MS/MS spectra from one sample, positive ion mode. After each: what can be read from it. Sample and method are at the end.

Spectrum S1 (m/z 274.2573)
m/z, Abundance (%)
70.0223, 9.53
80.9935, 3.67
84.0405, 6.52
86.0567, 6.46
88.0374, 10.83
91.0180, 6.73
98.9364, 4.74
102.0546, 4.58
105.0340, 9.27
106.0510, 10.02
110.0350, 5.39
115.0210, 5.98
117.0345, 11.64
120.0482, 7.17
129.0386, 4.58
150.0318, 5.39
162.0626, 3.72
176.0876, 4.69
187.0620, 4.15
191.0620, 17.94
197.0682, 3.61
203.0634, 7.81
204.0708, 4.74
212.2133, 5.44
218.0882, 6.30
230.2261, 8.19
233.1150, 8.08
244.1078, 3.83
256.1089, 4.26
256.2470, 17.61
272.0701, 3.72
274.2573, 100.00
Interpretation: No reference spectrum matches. Formula: undetermined. Neutral losses: H2O to 256.2470. RT = 4.3 min

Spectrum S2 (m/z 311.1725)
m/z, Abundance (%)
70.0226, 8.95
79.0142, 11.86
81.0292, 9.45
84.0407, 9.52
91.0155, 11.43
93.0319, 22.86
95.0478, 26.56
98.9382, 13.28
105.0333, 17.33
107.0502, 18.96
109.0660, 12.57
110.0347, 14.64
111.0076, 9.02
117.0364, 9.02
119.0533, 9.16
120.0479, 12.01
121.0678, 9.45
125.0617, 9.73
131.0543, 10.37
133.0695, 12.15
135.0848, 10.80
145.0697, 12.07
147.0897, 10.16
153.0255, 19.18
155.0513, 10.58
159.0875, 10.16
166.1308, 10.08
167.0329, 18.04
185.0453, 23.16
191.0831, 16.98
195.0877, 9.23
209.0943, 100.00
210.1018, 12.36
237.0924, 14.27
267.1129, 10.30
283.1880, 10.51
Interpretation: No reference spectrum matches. Formula: undetermined. By mass alone: 111.0076 C5H3O3+, 110.0347 C4H4N3O+. RT = 4.3 min

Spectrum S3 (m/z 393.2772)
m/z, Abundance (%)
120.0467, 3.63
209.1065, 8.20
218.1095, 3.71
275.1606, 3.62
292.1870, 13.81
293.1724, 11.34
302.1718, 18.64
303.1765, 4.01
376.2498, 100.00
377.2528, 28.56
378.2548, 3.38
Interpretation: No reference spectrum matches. Formula candidates: C19H41N2O4S+ 0.45; C22H37N2O4+ 0.33. Neutral losses: NH3 to 376.2498. RT = 4.4 min

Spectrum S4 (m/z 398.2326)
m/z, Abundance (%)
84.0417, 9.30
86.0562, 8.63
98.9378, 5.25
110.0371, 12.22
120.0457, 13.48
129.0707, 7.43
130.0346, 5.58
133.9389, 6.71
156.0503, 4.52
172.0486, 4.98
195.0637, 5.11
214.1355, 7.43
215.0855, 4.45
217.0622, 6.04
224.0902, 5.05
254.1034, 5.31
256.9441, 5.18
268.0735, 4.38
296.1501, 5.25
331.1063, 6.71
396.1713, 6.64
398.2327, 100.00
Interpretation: Tentative composition C24H32NO4+. A better scan would help confirm this. RT = 4.5 min

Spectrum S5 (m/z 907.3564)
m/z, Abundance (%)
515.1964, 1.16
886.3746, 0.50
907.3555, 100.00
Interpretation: Tentative composition C42H60NaO20+. A better scan would help confirm this. Confidence 0.70. RT = 6.6 min

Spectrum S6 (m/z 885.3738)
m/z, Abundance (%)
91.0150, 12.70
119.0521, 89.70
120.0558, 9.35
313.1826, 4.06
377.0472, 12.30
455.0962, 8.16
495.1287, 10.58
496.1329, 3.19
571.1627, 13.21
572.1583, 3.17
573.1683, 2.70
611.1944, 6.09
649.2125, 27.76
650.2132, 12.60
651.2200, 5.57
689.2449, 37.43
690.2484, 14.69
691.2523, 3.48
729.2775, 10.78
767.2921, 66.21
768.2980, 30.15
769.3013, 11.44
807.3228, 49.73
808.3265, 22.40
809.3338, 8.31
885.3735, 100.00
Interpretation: Tentative composition C42H61O20+. Another ion of the same compound would help confirm this. RT = 6.6 min

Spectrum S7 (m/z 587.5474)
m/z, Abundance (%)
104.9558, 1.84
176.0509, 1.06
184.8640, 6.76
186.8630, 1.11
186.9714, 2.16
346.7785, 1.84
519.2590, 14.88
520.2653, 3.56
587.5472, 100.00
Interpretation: Likely inorganic or metal-containing ion. A better scan would help confirm this. Confidence 0.78. RT = 7.0 min

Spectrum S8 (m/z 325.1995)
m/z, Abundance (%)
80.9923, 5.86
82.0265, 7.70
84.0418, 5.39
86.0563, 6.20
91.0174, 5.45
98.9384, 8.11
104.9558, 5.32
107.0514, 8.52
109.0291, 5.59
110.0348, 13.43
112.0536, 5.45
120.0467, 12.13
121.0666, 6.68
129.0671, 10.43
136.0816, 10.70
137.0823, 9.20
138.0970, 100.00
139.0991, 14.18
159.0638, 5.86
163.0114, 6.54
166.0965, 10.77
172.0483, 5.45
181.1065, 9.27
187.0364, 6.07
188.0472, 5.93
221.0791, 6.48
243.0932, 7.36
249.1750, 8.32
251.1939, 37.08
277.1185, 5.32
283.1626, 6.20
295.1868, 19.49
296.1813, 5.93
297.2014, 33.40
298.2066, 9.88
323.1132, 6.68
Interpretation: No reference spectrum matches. Formula: undetermined. By mass alone: 110.0348 C4H4N3O+, 109.0291 C6H5O2+. RT = 4.2 min

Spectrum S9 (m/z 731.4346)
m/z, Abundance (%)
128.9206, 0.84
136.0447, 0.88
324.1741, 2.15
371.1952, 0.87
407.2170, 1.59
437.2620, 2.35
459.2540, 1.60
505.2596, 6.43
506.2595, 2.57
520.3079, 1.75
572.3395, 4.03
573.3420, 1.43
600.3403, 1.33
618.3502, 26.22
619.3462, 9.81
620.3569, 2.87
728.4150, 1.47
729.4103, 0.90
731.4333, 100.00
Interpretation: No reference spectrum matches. Formula candidates: C36H63N2O13+ 0.12. RT = 4.6 min

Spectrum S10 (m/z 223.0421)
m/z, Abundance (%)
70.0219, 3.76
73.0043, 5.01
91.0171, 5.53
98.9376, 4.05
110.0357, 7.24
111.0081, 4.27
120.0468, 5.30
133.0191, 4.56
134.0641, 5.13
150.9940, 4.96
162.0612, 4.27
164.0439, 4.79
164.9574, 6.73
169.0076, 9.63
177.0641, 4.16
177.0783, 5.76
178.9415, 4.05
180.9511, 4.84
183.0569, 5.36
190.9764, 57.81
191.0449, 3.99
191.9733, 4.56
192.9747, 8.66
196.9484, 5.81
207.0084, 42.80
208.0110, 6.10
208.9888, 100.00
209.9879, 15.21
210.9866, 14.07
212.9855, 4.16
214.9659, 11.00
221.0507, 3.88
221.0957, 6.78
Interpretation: Likely inorganic or metal-containing ion. A better scan would help confirm this. Confidence 0.72. RT = 4.0 min

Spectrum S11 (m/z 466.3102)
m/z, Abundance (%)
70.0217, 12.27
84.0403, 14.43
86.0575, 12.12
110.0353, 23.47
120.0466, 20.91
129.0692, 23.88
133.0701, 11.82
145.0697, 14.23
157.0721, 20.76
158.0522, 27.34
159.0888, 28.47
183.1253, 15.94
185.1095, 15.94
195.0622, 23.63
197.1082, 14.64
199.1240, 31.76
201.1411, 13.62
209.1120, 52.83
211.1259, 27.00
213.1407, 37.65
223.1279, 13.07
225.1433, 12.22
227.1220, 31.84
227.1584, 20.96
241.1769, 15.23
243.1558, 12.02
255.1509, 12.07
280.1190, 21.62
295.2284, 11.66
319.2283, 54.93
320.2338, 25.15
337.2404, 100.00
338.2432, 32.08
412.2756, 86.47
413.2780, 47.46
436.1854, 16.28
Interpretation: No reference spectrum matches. Formula: undetermined. RT = 3.8 min

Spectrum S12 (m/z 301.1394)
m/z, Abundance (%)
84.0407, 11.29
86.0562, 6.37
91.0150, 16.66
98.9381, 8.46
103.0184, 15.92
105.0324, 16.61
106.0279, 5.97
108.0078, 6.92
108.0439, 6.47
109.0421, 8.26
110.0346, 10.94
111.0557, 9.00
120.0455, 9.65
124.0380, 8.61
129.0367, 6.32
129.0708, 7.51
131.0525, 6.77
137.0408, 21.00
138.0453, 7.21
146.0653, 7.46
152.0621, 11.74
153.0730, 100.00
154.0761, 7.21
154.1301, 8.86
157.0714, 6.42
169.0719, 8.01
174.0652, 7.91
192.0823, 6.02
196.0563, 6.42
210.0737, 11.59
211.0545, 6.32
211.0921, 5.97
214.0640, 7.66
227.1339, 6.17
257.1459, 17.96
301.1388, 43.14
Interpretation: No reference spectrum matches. Formula: undetermined. By mass alone: 111.0557 C5H7N2O+, 110.0346 C4H4N3O+. RT = 3.9 min

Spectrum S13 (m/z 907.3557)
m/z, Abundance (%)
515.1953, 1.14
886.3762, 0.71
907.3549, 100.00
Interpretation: Tentative composition C42H60NaO20+. A better scan would help confirm this. Confidence 0.70. RT = 6.6 min

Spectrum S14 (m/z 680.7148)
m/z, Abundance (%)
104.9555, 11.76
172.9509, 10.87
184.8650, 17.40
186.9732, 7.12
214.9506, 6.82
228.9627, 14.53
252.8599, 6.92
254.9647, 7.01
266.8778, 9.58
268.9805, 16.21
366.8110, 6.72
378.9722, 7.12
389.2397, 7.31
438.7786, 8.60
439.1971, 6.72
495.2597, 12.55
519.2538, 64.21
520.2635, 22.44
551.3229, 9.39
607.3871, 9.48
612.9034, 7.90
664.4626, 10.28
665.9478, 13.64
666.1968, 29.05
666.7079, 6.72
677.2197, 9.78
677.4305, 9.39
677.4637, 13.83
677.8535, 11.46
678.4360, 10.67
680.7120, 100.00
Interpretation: Likely inorganic or metal-containing ion. A better scan would help confirm this. Confidence 0.78. RT = 7.2 min

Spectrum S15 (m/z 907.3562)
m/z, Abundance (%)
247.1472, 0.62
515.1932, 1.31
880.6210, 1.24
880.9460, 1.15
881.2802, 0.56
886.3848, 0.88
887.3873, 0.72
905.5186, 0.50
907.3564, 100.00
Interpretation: Tentative composition C42H60NaO20+. A better scan would help confirm this. RT = 6.5 min

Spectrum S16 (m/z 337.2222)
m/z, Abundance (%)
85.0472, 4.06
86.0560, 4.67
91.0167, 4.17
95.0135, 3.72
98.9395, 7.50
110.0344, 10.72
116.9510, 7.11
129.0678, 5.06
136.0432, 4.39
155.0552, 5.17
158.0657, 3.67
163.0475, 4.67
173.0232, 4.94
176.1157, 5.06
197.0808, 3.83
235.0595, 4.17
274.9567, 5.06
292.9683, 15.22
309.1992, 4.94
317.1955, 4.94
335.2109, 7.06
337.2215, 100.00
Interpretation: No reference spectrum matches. Formula: undetermined. By mass alone: 110.0344 C4H4N3O+, 95.0135 C5H3O2+. RT = 4.5 min

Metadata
Sample origin: Paenibacillus
Instrument: impact HD
This injection: medium: Nutrient Broth; time: 96 h; treatment: coffee extract; material: bacterial culture extract
Dataset: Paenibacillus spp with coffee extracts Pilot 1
Tags: Paenibacillus, Coffee
Repository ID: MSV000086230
